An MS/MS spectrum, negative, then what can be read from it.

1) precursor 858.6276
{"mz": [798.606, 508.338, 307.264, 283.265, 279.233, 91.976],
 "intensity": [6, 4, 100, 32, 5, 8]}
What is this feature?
A weak lead: PC 38:2, C46H88NO8P, [M+HCOO]-. (p = 0.50). Elutes at 13.4 min. Collision energy 27.5.
Peaks:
279.233 C18H31O2-
283.265 C18H35O2-
307.264 C20H35O2-
798.606 C45H85NO8P- (loss of C2H4O2)

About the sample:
Acquired on: Thermo Q Exactive Orbitrap
Run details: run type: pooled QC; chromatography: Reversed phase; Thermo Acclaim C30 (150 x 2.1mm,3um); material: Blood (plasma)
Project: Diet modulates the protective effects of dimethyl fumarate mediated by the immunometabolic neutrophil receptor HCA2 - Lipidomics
